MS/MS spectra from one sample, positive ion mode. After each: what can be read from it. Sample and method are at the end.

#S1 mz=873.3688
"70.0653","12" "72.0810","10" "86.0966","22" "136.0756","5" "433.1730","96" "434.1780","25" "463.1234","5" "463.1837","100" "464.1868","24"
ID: By mass alone: 86.0966 C5H12N+, 72.0810 C4H10N+, 70.0653 C4H8N+. Retention time: 191 s.

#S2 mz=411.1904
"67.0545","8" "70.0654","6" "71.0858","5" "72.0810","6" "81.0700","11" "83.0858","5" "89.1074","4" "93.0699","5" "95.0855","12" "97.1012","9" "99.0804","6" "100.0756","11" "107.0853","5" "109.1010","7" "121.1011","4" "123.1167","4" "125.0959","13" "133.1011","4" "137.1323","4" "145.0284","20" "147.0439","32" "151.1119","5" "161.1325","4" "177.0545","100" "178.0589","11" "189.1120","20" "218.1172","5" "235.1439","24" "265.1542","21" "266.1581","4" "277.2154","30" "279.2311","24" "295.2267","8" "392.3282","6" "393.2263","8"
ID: [M+H]+ of C23H26N2O5; best candidate, uncertain: COc1cc(C=CC(=O)NCCCCNC(=O)C=Cc2ccc(O)cc2)ccc1O. Class: Cinnamic acids and derivatives. (p = 0.68). Retention time: 191 s.
Peak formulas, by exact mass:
m/z 265.1542 C14H21N2O3+
m/z 235.1439 C13H19N2O2+
m/z 218.1172 C13H16NO2+
m/z 189.1120 C9H17O4+
m/z 177.0545 C10H9O3+
m/z 161.1325 C12H17+
m/z 151.1119 C10H15O+
m/z 147.0439 C9H7O2+
m/z 145.0284 C9H5O2+
m/z 137.1323 C10H17+
m/z 133.1011 C10H13+
m/z 125.0959 C8H13O+
m/z 123.1167 C9H15+
m/z 121.1011 C9H13+
m/z 109.1010 C8H13+
m/z 107.0853 C8H11+
m/z 100.0756 C5H10NO+
m/z 99.0804 C6H11O+
m/z 97.1012 C7H13+
m/z 95.0855 C7H11+
m/z 93.0699 C7H9+
m/z 89.1074 C4H13N2+
m/z 83.0858 C6H11+
m/z 81.0700 C6H9+
m/z 72.0810 C4H10N+
m/z 71.0858 C5H11+
m/z 70.0654 C4H8N+
m/z 67.0545 C5H7+
Chance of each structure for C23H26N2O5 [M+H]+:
COc1cc(C=CC(=O)NCCCCNC(=O)C=Cc2ccc(O)cc2)ccc1O 68%
Coumaroyl feruloylputrescine, COc1cc(C=CC(=O)N(CCCCN)C(=O)C=Cc2ccc(O)cc2)ccc1O 4%
none of these 28%

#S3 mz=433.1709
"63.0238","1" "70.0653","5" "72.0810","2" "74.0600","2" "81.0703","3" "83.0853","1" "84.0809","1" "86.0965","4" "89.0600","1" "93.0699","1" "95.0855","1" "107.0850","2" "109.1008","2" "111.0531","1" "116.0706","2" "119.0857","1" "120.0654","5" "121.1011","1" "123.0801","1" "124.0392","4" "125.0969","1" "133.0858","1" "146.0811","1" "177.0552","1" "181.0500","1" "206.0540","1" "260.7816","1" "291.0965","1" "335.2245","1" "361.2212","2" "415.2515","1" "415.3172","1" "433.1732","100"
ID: [M+Na]+ of C23H26N2O5; best candidate, uncertain: COc1cc(C=CC(=O)NCCCCNC(=O)C=Cc2ccc(O)cc2)ccc1O. Class: Cinnamic acids and derivatives. Another ion of the same compound would help confirm this. (p = 0.65). Retention time: 191 s.
Peak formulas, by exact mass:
m/z 433.1732 C23H26N2NaO5+ precursor
m/z 206.0540 C9H11NaO4+•
m/z 181.0500 C9H9O4+
m/z 177.0552 C10H9O3+
m/z 146.0811 C6H12NO3+
m/z 125.0969 C8H13O+
m/z 124.0392 C6H6NO2+
m/z 123.0801 C8H11O+
m/z 121.1011 C9H13+
m/z 120.0654 C4H10NO3+
m/z 119.0857 C9H11+
m/z 116.0706 C5H10NO2+
m/z 111.0531 C3H8N2NaO+
m/z 109.1008 C8H13+
m/z 107.0850 C8H11+
m/z 95.0855 C7H11+
m/z 93.0699 C7H9+
m/z 86.0965 C5H12N+
m/z 84.0809 C5H10N+
m/z 83.0853 C6H11+
m/z 81.0703 C6H9+
m/z 74.0600 C3H8NO+
m/z 72.0810 C4H10N+
m/z 70.0653 C4H8N+
m/z 63.0238 C5H3+

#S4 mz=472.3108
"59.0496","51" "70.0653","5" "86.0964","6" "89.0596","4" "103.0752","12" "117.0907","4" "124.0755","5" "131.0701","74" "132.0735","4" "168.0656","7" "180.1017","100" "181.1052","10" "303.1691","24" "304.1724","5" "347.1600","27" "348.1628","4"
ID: Tentative composition C21H46NO10+. This scan alone may not settle the call. (p = 0.75). Retention time: 192 s.
Peak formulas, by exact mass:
m/z 180.1017 C10H14NO2+
m/z 168.0656 C8H10NO3+
m/z 131.0701 C6H11O3+
m/z 117.0907 C6H13O2+
m/z 103.0752 C5H11O2+
m/z 89.0596 C4H9O2+
m/z 59.0496 C3H7O+

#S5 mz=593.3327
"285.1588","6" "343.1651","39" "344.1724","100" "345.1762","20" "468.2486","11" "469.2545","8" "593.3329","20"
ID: Ion C33H45N4O6+, likely [M+H]+ of C33H44N4O6; structure open. Class: Tetrapyrroles and derivatives. (p = 0.74). Retention time: 192 s.
Peak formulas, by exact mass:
m/z 593.3329 C33H45N4O6+ precursor
m/z 468.2486 C26H34N3O5+
m/z 344.1724 C19H24N2O4+•
m/z 343.1651 C19H23N2O4+
m/z 285.1588 C17H21N2O2+
Chance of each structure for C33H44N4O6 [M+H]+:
CCC1=C(C)C(Cc2[nH]c(C=C3N=C(CC4NC(=O)C(C)C4CC)C(C)=C3CCC(=O)O)c(CCC(=O)O)c2C)NC1=O (in silico) 16%
none of these 84%

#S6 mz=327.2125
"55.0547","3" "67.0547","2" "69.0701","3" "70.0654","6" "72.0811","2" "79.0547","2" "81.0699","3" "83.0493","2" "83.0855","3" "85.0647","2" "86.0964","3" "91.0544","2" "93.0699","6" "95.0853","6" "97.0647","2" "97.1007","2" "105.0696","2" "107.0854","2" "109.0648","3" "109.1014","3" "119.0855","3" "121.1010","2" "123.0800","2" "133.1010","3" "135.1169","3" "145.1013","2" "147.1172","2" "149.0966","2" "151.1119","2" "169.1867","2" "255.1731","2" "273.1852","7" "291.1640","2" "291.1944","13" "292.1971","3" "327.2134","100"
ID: By mass alone: 149.0966 C10H13O+, 147.1172 C11H15+, 145.1013 C11H13+, 135.1169 C10H15+, 133.1010 C10H13+, 121.1010 C9H13+, 119.0855 C9H11+, 109.1014 C8H13+, 107.0854 C8H11+, 105.0696 C8H9+, 97.1007 C7H13+, 95.0853 C7H11+, 93.0699 C7H9+, 91.0544 C7H7+, 86.0964 C5H12N+, 83.0855 C6H11+, 83.0493 C5H7O+, 81.0699 C6H9+, 79.0547 C6H7+, 72.0811 C4H10N+, 70.0654 C4H8N+, 69.0701 C5H9+, 67.0547 C5H7+, 55.0547 C4H7+. Retention time: 192 s.

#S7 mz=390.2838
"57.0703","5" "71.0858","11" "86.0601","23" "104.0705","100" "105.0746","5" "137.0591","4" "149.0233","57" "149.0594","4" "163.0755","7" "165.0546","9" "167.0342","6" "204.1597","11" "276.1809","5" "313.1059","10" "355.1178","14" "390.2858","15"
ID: Tentative composition C20H40NO6+. Another ion of the same compound would help confirm this. (p = 0.50). Retention time: 192 s.
Peak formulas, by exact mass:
m/z 390.2858 C20H40NO6+ precursor
m/z 276.1809 C13H26NO5+
m/z 204.1597 C10H22NO3+
m/z 167.0342 C8H7O4+
m/z 165.0546 C9H9O3+
m/z 163.0755 C10H11O2+
m/z 149.0594 C9H9O2+
m/z 149.0233 C8H5O3+
m/z 137.0591 C8H9O2+
m/z 104.0705 C4H10NO2+
m/z 86.0601 C4H8NO+
m/z 71.0858 C5H11+
m/z 57.0703 C4H9+

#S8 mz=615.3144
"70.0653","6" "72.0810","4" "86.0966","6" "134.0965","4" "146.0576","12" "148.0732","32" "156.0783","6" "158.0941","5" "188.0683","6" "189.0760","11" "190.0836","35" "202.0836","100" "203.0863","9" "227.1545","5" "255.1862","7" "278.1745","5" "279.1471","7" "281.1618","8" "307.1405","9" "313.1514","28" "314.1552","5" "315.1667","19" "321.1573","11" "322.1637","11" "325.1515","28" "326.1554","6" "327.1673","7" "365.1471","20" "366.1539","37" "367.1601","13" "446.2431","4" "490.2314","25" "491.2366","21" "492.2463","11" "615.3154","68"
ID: [M+Na]+ of C33H44N4O6; best candidate, uncertain: Urobilinogen, CCC1=C(C)C(Cc2[nH]c(Cc3[nH]c(CC4NC(=O)C(C)=C4CC)c(C)c3CCC(=O)O)c(CCC(=O)O)c2C)NC1=O. Class: Tetrapyrroles and derivatives. (p = 0.64). Retention time: 193 s.
Peak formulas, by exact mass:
m/z 615.3154 C33H44N4NaO6+ precursor
m/z 491.2366 C26H34N3NaO5+•
m/z 279.1471 C16H20N2NaO+
m/z 278.1745 C16H24NO3+
m/z 255.1862 C17H23N2+
m/z 227.1545 C15H19N2+
m/z 202.0836 C10H13NNaO2+
m/z 190.0836 C9H13NNaO2+
m/z 188.0683 C9H11NNaO2+
m/z 158.0941 C9H13NNa+
m/z 156.0783 C9H11NNa+
m/z 148.0732 C7H11NNaO+
m/z 146.0576 C7H9NNaO+
m/z 134.0965 C9H12N+
m/z 86.0966 C5H12N+
m/z 72.0810 C4H10N+
m/z 70.0653 C4H8N+
Chance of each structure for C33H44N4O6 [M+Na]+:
Urobilinogen, CCC1=C(C)C(Cc2[nH]c(Cc3[nH]c(CC4NC(=O)C(C)=C4CC)c(C)c3CCC(=O)O)c(CCC(=O)O)c2C)NC1=O 64%
CCC1=C(C)C(Cc2[nH]c(Cc3[nH]c(CC4NC(=O)C(CC)=C4C)c(C)c3CCC(=O)O)c(CCC(=O)O)c2C)NC1=O 4%
none of these 32%

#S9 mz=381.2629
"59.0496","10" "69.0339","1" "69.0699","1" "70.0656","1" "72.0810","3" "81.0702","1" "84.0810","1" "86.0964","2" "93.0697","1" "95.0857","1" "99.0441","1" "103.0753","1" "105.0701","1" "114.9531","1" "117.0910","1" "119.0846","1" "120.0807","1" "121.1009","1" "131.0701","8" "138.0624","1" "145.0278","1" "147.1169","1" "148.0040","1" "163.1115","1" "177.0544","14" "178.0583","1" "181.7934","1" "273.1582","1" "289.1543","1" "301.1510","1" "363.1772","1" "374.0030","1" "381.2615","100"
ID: By mass alone: 147.1169 C11H15+, 120.0807 C8H10N+, 105.0701 C8H9+, 99.0441 C5H7O2+, 95.0857 C7H11+, 93.0697 C7H9+, 86.0964 C5H12N+, 81.0702 C6H9+, 72.0810 C4H10N+, 70.0656 C4H8N+, 69.0699 C5H9+, 69.0339 C4H5O+, 59.0496 C3H7O+. Retention time: 194 s.

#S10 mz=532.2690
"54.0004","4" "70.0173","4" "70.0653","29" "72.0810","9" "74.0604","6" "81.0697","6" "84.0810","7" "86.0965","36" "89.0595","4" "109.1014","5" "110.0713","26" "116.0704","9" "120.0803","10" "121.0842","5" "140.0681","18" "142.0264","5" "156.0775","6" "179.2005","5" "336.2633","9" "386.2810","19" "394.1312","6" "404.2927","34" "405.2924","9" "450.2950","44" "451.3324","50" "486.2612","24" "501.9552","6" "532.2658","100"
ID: By mass alone: 120.0803 C8H10N+, 116.0704 C5H10NO2+, 109.1014 C8H13+, 89.0595 C4H9O2+, 86.0965 C5H12N+, 84.0810 C5H10N+, 81.0697 C6H9+, 74.0604 C3H8NO+, 72.0810 C4H10N+, 70.0653 C4H8N+. Retention time: 194 s.

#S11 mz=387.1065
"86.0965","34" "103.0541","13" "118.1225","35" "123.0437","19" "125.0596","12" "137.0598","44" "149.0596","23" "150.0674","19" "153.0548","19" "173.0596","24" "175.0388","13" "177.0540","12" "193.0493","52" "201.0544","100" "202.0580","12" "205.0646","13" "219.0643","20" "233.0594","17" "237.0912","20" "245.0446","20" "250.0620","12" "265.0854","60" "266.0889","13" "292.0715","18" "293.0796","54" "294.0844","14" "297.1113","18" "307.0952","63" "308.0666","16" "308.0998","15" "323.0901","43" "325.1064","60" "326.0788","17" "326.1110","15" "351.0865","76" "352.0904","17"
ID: Mass differences fit 2 H2O to 351.0865, CH2O2 + H2O to 323.0901. By mass alone: 153.0548 C8H9O3+, 118.1225 C6H16NO+, 103.0541 C8H7+, 86.0965 C5H12N+. Retention time: 195 s.

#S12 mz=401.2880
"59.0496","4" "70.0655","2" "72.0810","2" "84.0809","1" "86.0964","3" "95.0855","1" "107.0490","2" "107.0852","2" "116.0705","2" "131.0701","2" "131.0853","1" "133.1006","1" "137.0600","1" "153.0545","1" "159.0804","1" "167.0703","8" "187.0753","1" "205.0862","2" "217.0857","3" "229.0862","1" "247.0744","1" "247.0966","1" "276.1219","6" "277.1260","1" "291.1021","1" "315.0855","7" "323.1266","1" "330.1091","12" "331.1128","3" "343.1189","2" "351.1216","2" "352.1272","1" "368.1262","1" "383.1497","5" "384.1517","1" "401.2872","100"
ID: By mass alone: 133.1006 C10H13+, 131.0853 C10H11+, 116.0705 C5H10NO2+, 107.0852 C8H11+, 95.0855 C7H11+, 86.0964 C5H12N+, 84.0809 C5H10N+, 72.0810 C4H10N+, 70.0655 C4H8N+, 59.0496 C3H7O+. Retention time: 195 s.

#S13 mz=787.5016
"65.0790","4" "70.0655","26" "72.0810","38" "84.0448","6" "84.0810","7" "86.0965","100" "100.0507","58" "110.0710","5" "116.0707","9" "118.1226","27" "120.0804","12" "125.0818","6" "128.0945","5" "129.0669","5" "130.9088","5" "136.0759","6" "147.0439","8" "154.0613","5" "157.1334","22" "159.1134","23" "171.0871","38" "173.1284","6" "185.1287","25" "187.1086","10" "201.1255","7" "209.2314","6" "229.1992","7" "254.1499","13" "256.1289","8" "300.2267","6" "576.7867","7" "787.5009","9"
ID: By mass alone: 171.0871 C6H11N4O2+, 136.0759 C8H10NO+, 125.0818 C5H9N4+, 120.0804 C8H10N+, 118.1226 C6H16NO+, 116.0707 C5H10NO2+, 110.0710 C5H8N3+, 86.0965 C5H12N+, 84.0810 C5H10N+, 84.0448 C4H6NO+, 72.0810 C4H10N+, 70.0655 C4H8N+. Retention time: 196 s.

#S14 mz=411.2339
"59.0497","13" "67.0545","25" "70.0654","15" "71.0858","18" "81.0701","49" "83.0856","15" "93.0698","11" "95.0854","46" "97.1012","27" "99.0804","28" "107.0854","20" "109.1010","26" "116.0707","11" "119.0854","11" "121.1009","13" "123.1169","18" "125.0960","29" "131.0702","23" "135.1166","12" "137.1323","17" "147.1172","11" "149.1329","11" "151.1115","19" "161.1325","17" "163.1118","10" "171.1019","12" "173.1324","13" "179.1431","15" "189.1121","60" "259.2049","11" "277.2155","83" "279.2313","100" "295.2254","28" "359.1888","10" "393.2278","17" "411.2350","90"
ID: By mass alone: 173.1324 C13H17+, 171.1019 C9H15O3+, 163.1118 C11H15O+, 161.1325 C12H17+, 149.1329 C11H17+, 147.1172 C11H15+, 137.1323 C10H17+, 135.1166 C10H15+, 123.1169 C9H15+, 121.1009 C9H13+, 119.0854 C9H11+, 116.0707 C5H10NO2+, 109.1010 C8H13+, 107.0854 C8H11+, 97.1012 C7H13+, 95.0854 C7H11+, 93.0698 C7H9+, 83.0856 C6H11+, 81.0701 C6H9+, 71.0858 C5H11+, 70.0654 C4H8N+, 67.0545 C5H7+, 59.0497 C3H7O+. Retention time: 197 s.

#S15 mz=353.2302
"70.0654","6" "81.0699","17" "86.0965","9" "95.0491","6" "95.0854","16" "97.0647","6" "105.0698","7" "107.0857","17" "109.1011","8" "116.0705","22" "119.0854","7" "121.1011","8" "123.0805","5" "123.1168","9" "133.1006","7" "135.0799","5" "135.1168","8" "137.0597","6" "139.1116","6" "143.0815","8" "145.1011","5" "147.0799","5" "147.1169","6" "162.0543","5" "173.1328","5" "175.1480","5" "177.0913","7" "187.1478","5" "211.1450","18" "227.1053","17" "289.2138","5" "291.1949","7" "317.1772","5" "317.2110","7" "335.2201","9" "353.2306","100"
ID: Mass differences fit H2O to 335.2201, CH2O2 + H2O to 289.2138. By mass alone: 173.1328 C13H17+, 147.1169 C11H15+, 145.1011 C11H13+, 143.0815 C6H11N2O2+, 135.1168 C10H15+, 133.1006 C10H13+, 123.1168 C9H15+, 123.0805 C8H11O+, 121.1011 C9H13+, 119.0854 C9H11+, 116.0705 C5H10NO2+, 109.1011 C8H13+, 107.0857 C8H11+, 105.0698 C8H9+, 95.0854 C7H11+, 86.0965 C5H12N+, 81.0699 C6H9+, 70.0654 C4H8N+. Retention time: 197 s.

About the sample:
Organism or sample type: Mus musculus
Instrument: Q Exactive
Study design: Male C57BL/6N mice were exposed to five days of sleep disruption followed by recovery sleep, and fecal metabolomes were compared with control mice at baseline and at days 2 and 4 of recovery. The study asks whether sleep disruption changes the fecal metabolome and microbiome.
Material: feces
Strain: C57BL/6N
Method: C18 UHPLC, Q Exactive, positive mode
Data set: Mouse Sleep Disruption Study and Intervation
Repository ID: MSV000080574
